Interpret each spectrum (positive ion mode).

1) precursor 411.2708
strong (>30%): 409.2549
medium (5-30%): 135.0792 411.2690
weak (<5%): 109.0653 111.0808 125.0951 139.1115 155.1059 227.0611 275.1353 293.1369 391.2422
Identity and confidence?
No confident formula. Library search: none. Elutes at 5.9 min.

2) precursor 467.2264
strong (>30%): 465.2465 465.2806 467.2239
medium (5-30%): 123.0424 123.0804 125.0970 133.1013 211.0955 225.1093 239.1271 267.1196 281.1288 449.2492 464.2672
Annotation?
Low-mass fragments fit 133.1013 C10H13+, 123.0804 C8H11O+. No confident formula. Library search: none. Elutes at 5.6 min.

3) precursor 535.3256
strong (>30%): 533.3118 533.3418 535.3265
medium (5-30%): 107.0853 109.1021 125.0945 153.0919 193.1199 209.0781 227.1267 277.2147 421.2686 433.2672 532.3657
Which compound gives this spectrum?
Tentative composition C30H47O8+. Elutes at 7.5 min.

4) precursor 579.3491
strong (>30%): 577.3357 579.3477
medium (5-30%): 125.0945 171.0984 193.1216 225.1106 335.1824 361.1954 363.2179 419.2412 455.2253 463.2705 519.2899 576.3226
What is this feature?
No confident formula. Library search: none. Elutes at 6.8 min.

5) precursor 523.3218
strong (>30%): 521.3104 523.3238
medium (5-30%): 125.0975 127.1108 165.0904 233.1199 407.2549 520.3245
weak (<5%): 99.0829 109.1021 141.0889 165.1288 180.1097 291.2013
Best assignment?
No confident formula. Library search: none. Elutes at 7.4 min.

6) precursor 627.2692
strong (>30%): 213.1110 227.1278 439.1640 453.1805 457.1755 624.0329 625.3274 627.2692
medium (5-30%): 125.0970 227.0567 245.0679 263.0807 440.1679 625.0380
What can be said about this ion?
No confident formula. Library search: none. Elutes at 6.2 min.

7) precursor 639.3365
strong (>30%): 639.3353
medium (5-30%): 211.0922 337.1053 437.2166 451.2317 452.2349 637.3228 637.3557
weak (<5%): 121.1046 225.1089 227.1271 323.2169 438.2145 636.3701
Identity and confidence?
Tentative composition C31H52NaO12+. A better scan would help confirm this. Elutes at 6.6 min.

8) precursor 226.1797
strong (>30%): 87.0446 [C4H7O2+] 98.0607 [C5H8NO+]
medium (5-30%): 70.0676 91.0540 [C7H7+] 93.0709 99.0632 107.0874 109.0691 116.0703 [C5H10NO2+] 123.0798 [C8H11O+] 135.0804 145.9280 151.0753 226.1809 [C13H24NO2+ precursor]
Best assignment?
Likely formula C13H23NO2 ([M+H]+, ion C13H24NO2+). Estimated probability 0.88. Elutes at 3.7 min.

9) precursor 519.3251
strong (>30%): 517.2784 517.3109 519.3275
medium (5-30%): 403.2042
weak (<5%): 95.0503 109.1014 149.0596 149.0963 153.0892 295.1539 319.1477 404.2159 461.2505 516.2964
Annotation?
Low-mass fragments fit 149.0963 C10H13O+, 109.1014 C8H13+. No confident formula. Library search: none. Elutes at 5.9 min.

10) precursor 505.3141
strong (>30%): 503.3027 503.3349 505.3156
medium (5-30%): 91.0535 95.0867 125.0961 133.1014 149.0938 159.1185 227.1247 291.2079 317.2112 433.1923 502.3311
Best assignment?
Low-mass fragments fit 133.1014 C10H13+, 125.0961 C8H13O+, 91.0535 C7H7+. No confident formula. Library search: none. Elutes at 7.7 min.

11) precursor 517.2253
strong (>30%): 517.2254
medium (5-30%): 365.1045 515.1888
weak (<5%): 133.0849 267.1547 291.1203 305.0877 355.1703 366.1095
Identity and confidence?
Likely formula C22H38O12 ([M+Na]+, ion C22H38NaO12+). Elutes at 3.8 min.

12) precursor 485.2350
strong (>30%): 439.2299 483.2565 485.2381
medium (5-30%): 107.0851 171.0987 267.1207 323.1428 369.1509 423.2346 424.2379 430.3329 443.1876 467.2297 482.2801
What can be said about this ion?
Losses from the precursor: C3H6 to 443.1876, CH2O2 to 439.2299. Low-mass fragments fit 107.0851 C8H11+. No confident formula. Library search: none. Elutes at 5.2 min.

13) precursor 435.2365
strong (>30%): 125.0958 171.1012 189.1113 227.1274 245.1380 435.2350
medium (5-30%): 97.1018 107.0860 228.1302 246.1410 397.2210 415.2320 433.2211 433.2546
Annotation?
Losses from the precursor: HF to 415.2320. Low-mass fragments fit 107.0860 C8H11+, 97.1018 C7H13+. No confident formula. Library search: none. Elutes at 5.4 min.

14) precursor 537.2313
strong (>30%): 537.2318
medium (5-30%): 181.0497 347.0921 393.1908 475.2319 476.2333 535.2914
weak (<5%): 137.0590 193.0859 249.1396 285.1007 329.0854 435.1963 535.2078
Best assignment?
Tentative composition C25H38NaO11+. A better scan would help confirm this. Elutes at 4.4 min.

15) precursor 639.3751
strong (>30%): 344.1720 468.2497 [C26H34N3O5+] 469.2520 593.3314 [C33H45N4O6+ (loss of C2H6O)]
medium (5-30%): 301.1530 [C17H21N2O3+] 329.1466 343.1675 345.1772 594.3417 595.3353 637.2696 637.3419 637.3876 639.3798 [C35H51N4O7+ precursor]
Identity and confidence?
Likely formula C35H50N4O7 ([M+H]+, ion C35H51N4O7+). Likely class: Tetrapyrroles and derivatives. Estimated probability 0.90. Elutes at 4.8 min.

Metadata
Source: Homo sapiens
Acquired on: maXis
Preparation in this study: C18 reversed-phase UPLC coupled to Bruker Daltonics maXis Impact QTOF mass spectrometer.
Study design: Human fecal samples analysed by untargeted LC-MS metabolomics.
Material: feces
Method: C18 reversed-phase UPLC, Bruker maXis Impact QTOF
Study: ONR - Human- QTOF
Repository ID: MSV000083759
